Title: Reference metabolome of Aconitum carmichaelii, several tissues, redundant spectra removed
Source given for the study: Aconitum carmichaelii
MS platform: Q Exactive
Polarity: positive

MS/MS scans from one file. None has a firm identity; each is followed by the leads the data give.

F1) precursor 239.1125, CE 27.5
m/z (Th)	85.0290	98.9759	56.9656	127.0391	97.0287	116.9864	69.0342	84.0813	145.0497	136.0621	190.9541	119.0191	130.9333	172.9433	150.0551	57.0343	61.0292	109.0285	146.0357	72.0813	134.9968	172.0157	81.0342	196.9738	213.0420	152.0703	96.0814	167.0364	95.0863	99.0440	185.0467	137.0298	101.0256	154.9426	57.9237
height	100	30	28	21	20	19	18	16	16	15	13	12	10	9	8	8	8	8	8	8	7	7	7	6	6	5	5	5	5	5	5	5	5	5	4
Small ions: 85.0290 C4H5O2+, 84.0813 C5H10N+, 81.0342 C5H5O+, 72.0813 C4H10N+, 69.0342 C4H5O+, 61.0292 C2H5O2+. Often a marker: 84.0813 (lysine or pipecolate immonium); isomers are possible. No formula scored well. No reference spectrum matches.

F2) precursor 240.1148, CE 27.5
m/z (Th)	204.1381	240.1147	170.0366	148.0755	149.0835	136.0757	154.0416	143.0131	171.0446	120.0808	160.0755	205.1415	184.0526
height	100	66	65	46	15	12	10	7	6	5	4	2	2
Ion C13H19ClNO+, likely [M+H]+ of C13H18ClNO; structure open. Estimated probability 0.77.
Annotated peaks: 240.1147 C13H19ClNO+ (precursor); 204.1381 C13H18NO+ (HCl lost); 170.0366 C8H9ClNO+ (C5H10 lost); 154.0416 C8H9ClN+ (C5H10O lost); 149.0835 C9H11NO+•; 148.0755 C9H10NO+ (C4H9Cl lost); 136.0757 C8H10NO+ (C5H9Cl lost); 120.0808 C8H10N+ (C5H9ClO lost)

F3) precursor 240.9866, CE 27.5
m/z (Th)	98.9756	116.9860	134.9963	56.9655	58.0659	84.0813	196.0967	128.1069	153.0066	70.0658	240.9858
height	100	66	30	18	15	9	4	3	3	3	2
Likely inorganic or metal-containing ion. Estimated probability 0.80.

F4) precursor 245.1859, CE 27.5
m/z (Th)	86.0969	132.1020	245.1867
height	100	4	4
Tentatively Leucylleucine, CC(C)CC(N)C(=O)NC(CC(C)C)C(=O)O or a related isomer (C12H24N2O3, [M+H]+). Estimated probability 0.55.
Ranked candidates for C12H24N2O3 [M+H]+: Leucylleucine, CC(C)CC(N)C(=O)NC(CC(C)C)C(=O)O: 55%; H-Leu-Ile-OH, CCC(C)C(NC(=O)C(N)CC(C)C)C(=O)O: 5%; H-Ile-Leu-OH, CCC(C)C(N)C(=O)NC(CC(C)C)C(=O)O: 4%; Isoleucylisoleucine, CCC(C)C(N)C(=O)NC(C(=O)O)C(C)CC: 3%; other: 33%
Annotated peaks: 245.1867 C12H25N2O3+ (precursor); 86.0969 C5H12N+ (C7H13NO3 lost)

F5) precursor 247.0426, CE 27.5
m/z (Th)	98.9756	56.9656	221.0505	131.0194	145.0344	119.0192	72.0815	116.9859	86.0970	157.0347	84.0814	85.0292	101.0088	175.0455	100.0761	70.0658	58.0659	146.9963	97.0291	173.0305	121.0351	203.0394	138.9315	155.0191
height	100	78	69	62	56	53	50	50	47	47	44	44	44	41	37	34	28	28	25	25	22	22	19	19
Small ions: 97.0291 C5H5O2+, 85.0292 C4H5O2+. No formula scored well. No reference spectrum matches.

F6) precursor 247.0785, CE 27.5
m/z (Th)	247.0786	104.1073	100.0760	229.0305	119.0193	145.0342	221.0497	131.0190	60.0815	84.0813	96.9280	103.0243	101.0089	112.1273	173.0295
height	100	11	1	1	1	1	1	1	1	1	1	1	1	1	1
Small ions: 100.0760 C5H10NO+. No formula scored well. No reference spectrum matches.

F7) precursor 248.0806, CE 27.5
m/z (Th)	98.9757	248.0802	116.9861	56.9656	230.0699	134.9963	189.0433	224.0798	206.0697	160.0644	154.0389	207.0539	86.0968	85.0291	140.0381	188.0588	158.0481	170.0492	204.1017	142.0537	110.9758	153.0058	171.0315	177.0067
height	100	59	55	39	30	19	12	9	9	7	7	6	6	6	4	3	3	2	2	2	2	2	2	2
Probably not a sample metabolite as such: calcium adduct ion, CaC8H18NO5+. Estimated probability 0.68.

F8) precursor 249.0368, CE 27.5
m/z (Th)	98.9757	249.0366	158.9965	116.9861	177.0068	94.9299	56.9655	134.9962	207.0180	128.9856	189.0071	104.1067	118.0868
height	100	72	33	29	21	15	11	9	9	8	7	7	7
No formula scored well. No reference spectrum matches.
